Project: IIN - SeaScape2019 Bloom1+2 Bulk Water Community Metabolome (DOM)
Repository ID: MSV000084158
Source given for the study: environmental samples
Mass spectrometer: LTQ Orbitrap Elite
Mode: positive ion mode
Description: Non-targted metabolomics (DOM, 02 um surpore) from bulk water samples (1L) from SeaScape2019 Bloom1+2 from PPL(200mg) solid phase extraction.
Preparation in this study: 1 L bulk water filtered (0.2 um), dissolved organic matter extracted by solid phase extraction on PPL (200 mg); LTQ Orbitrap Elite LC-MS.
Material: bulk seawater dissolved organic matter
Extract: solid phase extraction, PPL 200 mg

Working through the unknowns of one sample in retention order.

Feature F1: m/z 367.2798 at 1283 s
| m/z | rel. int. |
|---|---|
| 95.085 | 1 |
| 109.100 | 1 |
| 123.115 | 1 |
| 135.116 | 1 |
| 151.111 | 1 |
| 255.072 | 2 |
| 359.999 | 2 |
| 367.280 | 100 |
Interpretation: The ion is C20H40NaO4+. Another ion of the same compound would help confirm this. (p = 0.98)

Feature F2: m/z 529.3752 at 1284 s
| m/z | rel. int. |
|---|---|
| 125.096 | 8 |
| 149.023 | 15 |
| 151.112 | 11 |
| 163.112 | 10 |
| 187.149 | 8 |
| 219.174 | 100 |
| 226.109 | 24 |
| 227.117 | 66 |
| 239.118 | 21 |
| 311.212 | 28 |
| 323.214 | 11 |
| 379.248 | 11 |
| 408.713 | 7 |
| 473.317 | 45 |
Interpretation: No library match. Formula: undetermined. Fragments with one fitting formula: 163.112 C11H15O+, 151.112 C10H15O+, 125.096 C8H13O+.

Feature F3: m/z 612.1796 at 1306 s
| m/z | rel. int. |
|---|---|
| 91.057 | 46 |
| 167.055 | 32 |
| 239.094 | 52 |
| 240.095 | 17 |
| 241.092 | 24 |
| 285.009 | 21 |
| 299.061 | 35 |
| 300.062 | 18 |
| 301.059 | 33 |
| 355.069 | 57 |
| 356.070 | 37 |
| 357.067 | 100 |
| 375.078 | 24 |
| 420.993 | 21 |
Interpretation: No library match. Formula: undetermined.

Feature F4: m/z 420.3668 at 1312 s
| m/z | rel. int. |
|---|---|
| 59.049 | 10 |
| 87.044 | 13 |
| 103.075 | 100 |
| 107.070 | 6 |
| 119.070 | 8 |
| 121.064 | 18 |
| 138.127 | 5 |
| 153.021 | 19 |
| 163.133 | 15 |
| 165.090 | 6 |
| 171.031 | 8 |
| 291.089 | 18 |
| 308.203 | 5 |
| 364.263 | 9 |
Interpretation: Best ion formula, uncertain: C23H50NO5+. (p = 0.58).
Possible structures for C23H46O5 [M+NH4]+ (probability): 2-[2-(2-methoxyethoxy)ethoxy]ethyl hexadecanoate, CCCCCCCCCCCCCCCC(=O)OCCOCCOCCOC (0.14) | tetradecyl 4-[2-(2-methoxyethoxy)ethoxy]butanoate, CCCCCCCCCCCCCCOC(=O)CCCOCCOCCOC (0.07) | not listed (0.79)

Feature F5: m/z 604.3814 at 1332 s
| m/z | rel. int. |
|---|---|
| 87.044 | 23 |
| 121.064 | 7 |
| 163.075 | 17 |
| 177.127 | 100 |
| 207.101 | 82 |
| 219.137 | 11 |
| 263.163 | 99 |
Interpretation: Main product ions: 263.163 C16H23O3+, 207.101 C12H15O3+, 177.127 C12H17O+. [M+NH4]+ of C34H50O8, probably Cc1cc(CCC(=O)OCCOCCOCCOC(=O)CCc2cc(C)c(O)c(C(C)(C)C)c2)cc(C(C)(C)C)c1O. (p = 0.85).
Possible structures for C34H50O8 [M+NH4]+ (probability): Cc1cc(CCC(=O)OCCOCCOCCOC(=O)CCc2cc(C)c(O)c(C(C)(C)C)c2)cc(C(C)(C)C)c1O (0.85) | not listed (0.15)

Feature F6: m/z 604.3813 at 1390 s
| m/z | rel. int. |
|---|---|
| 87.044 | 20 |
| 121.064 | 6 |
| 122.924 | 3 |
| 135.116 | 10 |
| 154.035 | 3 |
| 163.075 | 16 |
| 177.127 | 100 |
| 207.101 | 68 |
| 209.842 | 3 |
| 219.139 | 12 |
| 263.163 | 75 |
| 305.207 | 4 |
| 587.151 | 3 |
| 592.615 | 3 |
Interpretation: [M+NH4]+ of C34H50O8, probably Cc1cc(CCC(=O)OCCOCCOCCOC(=O)CCc2cc(C)c(O)c(C(C)(C)C)c2)cc(C(C)(C)C)c1O. (p = 0.83).
Possible structures for C34H50O8 [M+NH4]+ (probability): Cc1cc(CCC(=O)OCCOCCOCCOC(=O)CCc2cc(C)c(O)c(C(C)(C)C)c2)cc(C(C)(C)C)c1O (0.83) | not listed (0.17)

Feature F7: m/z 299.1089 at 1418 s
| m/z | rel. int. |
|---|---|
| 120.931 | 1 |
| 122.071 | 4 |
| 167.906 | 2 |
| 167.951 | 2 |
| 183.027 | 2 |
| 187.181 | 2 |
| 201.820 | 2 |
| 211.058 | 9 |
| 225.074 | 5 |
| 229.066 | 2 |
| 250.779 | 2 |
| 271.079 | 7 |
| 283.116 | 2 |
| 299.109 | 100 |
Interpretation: [M+Na]+ of C12H20O7, probably Triethyl citrate, CCOC(=O)CC(O)(CC(=O)OCC)C(=O)OCC. (p = 0.84).
Possible structures for C12H20O7 [M+Na]+ (probability): Triethyl citrate, CCOC(=O)CC(O)(CC(=O)OCC)C(=O)OCC (0.84) | not listed (0.16)

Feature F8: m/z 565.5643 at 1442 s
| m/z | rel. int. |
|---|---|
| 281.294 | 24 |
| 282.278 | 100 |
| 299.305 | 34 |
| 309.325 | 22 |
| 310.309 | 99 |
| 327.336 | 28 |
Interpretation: [M+H]+ of C36H72N2O2; probably N-[2-(hexadecanoylamino)ethyl]octadecanamide, CCCCCCCCCCCCCCCCCC(=O)NCCNC(=O)CCCCCCCCCCCCCCC or a near isomer. (p = 0.73).
Possible structures for C36H72N2O2 [M+H]+ (probability): N-[2-(hexadecanoylamino)ethyl]octadecanamide, CCCCCCCCCCCCCCCCCC(=O)NCCNC(=O)CCCCCCCCCCCCCCC (0.73) | not listed (0.27)

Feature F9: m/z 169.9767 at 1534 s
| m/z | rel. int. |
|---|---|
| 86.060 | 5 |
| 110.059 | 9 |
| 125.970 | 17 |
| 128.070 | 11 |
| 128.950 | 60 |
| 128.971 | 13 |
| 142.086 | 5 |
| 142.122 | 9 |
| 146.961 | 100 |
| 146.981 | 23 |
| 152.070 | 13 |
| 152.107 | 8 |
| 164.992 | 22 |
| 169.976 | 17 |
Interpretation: Likely inorganic or metal-containing ion. (p = 0.80)

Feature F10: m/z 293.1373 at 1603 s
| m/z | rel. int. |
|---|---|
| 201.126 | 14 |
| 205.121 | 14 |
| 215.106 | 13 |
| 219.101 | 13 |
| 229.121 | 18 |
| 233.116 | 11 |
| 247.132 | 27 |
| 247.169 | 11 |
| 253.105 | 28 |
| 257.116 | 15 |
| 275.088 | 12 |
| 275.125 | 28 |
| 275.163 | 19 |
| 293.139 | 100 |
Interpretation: The ion is C16H21O5+. (p = 0.96)
